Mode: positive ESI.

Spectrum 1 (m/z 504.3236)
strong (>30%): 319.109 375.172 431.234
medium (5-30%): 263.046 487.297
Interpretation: [M+NH4]+ of C29H43O4P; best candidate, uncertain: CC(C)(C)c1cc2c(c(C(C)(C)C)c1)OP(=O)(O)Oc1c(cc(C(C)(C)C)cc1C(C)(C)C)C2. Confidence 0.63. Elutes at 6.2 min.
Annotated peaks: m/z 263.046 C13H12O4P+; m/z 319.109 C17H20O4P+ (loss of C12H27N); m/z 375.172 C21H28O4P+ (loss of C8H19N); m/z 431.234 C25H36O4P+ (loss of C4H11N); m/z 487.297 C29H44O4P+ (loss of NH3)
Ranked candidates for C29H43O4P [M+NH4]+: CC(C)(C)c1cc2c(c(C(C)(C)C)c1)OP(=O)(O)Oc1c(cc(C(C)(C)C)cc1C(C)(C)C)C2 (0.63); something else (0.37)

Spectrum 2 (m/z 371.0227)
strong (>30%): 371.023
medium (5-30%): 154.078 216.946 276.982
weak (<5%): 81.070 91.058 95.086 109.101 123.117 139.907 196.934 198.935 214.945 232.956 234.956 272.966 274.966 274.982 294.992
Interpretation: Likely inorganic or metal-containing ion. Confidence 0.80. Elutes at 6.2 min.

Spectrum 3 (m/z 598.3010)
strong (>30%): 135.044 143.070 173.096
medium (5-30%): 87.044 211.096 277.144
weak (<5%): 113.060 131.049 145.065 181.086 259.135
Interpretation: [M+NH4]+ of C33H40O9; best candidate, uncertain: C=C(C)C(=O)OCC(O)COc1ccc(C(C)(C)c2ccc(OCC(COC(=O)C(=C)C)OC(=O)C(=C)C)cc2)cc1. Class: Benzene and substituted derivatives. Confidence 0.67. Elutes at 6.2 min.
Annotated peaks: m/z 87.044 C4H7O2+; m/z 131.049 C9H7O+; m/z 135.044 C8H7O2+; m/z 143.070 C7H11O3+; m/z 145.065 C10H9O+; m/z 173.096 C12H13O+; m/z 211.096 C11H15O4+; m/z 277.144 C16H21O4+
Ranked candidates for C33H40O9 [M+NH4]+: C=C(C)C(=O)OCC(O)COc1ccc(C(C)(C)c2ccc(OCC(COC(=O)C(=C)C)OC(=O)C(=C)C)cc2)cc1 (0.67); C=C(C)OC(=O)CC(O)COc1ccc(C(C)(C)c2ccc(OCC(COC(=O)C(=C)C)OC(=O)C(=C)C)cc2)cc1 (0.05); something else (0.28)

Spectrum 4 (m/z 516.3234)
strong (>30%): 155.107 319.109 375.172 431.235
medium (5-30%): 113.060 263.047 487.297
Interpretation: Tentative composition C30H47NO4P+. This ion alone may not settle the call. Confidence 0.58. Elutes at 6.2 min.
Annotated peaks: m/z 263.047 C13H12O4P+; m/z 319.109 C17H20O4P+ (loss of C13H27N); m/z 375.172 C21H28O4P+ (loss of C9H19N); m/z 431.235 C25H36O4P+ (loss of C5H11N); m/z 487.297 C29H44O4P+ (loss of CH3N)

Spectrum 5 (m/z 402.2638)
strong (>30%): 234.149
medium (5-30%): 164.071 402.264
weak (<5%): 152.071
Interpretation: C24H36NO4+; most likely C24H35NO4 as [M+H]+. No structure assigned. Confidence 0.87. Elutes at 6.1 min.
Annotated peaks: m/z 164.071 C9H10NO2+; m/z 234.149 C14H20NO2+ (loss of C10H16O2); m/z 402.264 C24H36NO4+ (precursor)

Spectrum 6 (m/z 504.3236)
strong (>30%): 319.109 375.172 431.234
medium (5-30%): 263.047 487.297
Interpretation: [M+NH4]+ of C29H43O4P; best candidate, uncertain: CC(C)(C)c1cc2c(c(C(C)(C)C)c1)OP(=O)(O)Oc1c(cc(C(C)(C)C)cc1C(C)(C)C)C2. Confidence 0.63. Elutes at 6.0 min.
Annotated peaks: m/z 263.047 C13H12O4P+; m/z 319.109 C17H20O4P+ (loss of C12H27N); m/z 375.172 C21H28O4P+ (loss of C8H19N); m/z 431.234 C25H36O4P+ (loss of C4H11N); m/z 487.297 C29H44O4P+ (loss of NH3)
Ranked candidates for C29H43O4P [M+NH4]+: CC(C)(C)c1cc2c(c(C(C)(C)C)c1)OP(=O)(O)Oc1c(cc(C(C)(C)C)cc1C(C)(C)C)C2 (0.63); something else (0.37)

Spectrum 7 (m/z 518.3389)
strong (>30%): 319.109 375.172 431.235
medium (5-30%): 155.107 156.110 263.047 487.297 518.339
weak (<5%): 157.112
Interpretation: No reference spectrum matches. Formula candidates: C30H49NO4P+, score 0.33. Neutral losses: CH5N to 487.297. Fragments with one fitting formula: 155.107 C9H15O2+. Elutes at 6.1 min.

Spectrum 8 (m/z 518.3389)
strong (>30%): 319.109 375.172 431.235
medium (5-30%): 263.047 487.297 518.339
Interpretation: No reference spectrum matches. Formula candidates: C30H49NO4P+, score 0.38. Neutral losses: CH5N to 487.297. Elutes at 6.0 min.

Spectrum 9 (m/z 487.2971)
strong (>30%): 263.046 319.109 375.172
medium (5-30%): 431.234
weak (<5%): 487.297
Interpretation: [M+H]+ of C29H43O4P; best candidate, uncertain: CC(C)(C)c1cc2c(c(C(C)(C)C)c1)OP(=O)(O)Oc1c(cc(C(C)(C)C)cc1C(C)(C)C)C2. Confidence 0.54. Elutes at 6.0 min.
Annotated peaks: m/z 263.046 C13H12O4P+; m/z 319.109 C17H20O4P+ (loss of C12H24); m/z 375.172 C21H28O4P+ (loss of C8H16); m/z 431.234 C25H36O4P+ (loss of C4H8); m/z 487.297 C29H44O4P+ (precursor)
Ranked candidates for C29H43O4P [M+H]+: CC(C)(C)c1cc2c(c(C(C)(C)C)c1)OP(=O)(O)Oc1c(cc(C(C)(C)C)cc1C(C)(C)C)C2 (0.54); CC(C)(C)c1ccc2c(C(C)(C)C)c1Cc1c(C(C)(C)C)ccc(c1C(C)(C)C)OP(=O)(O)O2 (0.04); COP1(=O)Oc2c(cc(C(C)(C)C)cc2C(C)(C)C)-c2cc(C(C)(C)C)cc(C(C)(C)C)c2O1 (0.04); CC(C)(C)c1cc2c(c(C(C)(C)C)c1)Cc1c(cc(C(C)(C)C)cc1C(C)(C)C)OP(=O)(O)O2 (0.04); something else (0.34)

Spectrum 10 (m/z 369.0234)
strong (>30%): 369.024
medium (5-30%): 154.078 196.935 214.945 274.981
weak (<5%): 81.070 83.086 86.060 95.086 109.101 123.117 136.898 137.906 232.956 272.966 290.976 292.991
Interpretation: Likely inorganic or metal-containing ion. Confidence 0.80. Elutes at 6.2 min.

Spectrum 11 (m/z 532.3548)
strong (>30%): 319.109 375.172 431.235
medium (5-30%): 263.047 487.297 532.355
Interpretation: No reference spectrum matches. Formula candidates: C31H51NO4P+, score 0.38. Neutral losses: C2H7N to 487.297. Elutes at 6.2 min.

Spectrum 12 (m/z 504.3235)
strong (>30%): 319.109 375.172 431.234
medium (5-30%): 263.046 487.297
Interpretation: [M+NH4]+ of C29H43O4P; best candidate, uncertain: CC(C)(C)c1cc2c(c(C(C)(C)C)c1)OP(=O)(O)Oc1c(cc(C(C)(C)C)cc1C(C)(C)C)C2. Confidence 0.63. Elutes at 6.1 min.
Annotated peaks: m/z 263.046 C13H12O4P+; m/z 319.109 C17H20O4P+ (loss of C12H27N); m/z 375.172 C21H28O4P+ (loss of C8H19N); m/z 431.234 C25H36O4P+ (loss of C4H11N); m/z 487.297 C29H44O4P+ (loss of NH3)
Ranked candidates for C29H43O4P [M+NH4]+: CC(C)(C)c1cc2c(c(C(C)(C)C)c1)OP(=O)(O)Oc1c(cc(C(C)(C)C)cc1C(C)(C)C)C2 (0.63); something else (0.37)

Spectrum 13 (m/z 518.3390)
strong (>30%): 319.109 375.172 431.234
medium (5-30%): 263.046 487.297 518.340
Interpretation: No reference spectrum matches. Formula candidates: C30H49NO4P+, score 0.44. Neutral losses: CH5N to 487.297. Elutes at 6.2 min.

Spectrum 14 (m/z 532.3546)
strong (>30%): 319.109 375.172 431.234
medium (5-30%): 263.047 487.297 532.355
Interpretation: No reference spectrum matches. Formula candidates: C31H51NO4P+, score 0.38. Neutral losses: C2H7N to 487.297. Elutes at 6.0 min.

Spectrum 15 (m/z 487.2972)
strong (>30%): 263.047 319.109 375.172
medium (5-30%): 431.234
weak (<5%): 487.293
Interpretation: [M+H]+ of C29H43O4P; best candidate, uncertain: CC(C)(C)c1cc2c(c(C(C)(C)C)c1)OP(=O)(O)Oc1c(cc(C(C)(C)C)cc1C(C)(C)C)C2. Confidence 0.54. Elutes at 6.2 min.
Annotated peaks: m/z 263.047 C13H12O4P+; m/z 319.109 C17H20O4P+ (loss of C12H24); m/z 375.172 C21H28O4P+ (loss of C8H16); m/z 431.234 C25H36O4P+ (loss of C4H8); m/z 487.293 C29H44O4P+ (precursor)
Ranked candidates for C29H43O4P [M+H]+: CC(C)(C)c1cc2c(c(C(C)(C)C)c1)OP(=O)(O)Oc1c(cc(C(C)(C)C)cc1C(C)(C)C)C2 (0.54); CC(C)(C)c1ccc2c(C(C)(C)C)c1Cc1c(C(C)(C)C)ccc(c1C(C)(C)C)OP(=O)(O)O2 (0.04); COP1(=O)Oc2c(cc(C(C)(C)C)cc2C(C)(C)C)-c2cc(C(C)(C)C)cc(C(C)(C)C)c2O1 (0.04); CC(C)(C)c1cc2c(c(C(C)(C)C)c1)Cc1c(cc(C(C)(C)C)cc1C(C)(C)C)OP(=O)(O)O2 (0.04); something else (0.34)

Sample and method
Organism or sample type: Homo sapiens
Acquired on: Q Exactive
Extract: methanol-water (1:1)
Material: tooth powder
Method: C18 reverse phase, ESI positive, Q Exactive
Clinical group: no disease reported
Title: phase2 1000 teeth
Accession: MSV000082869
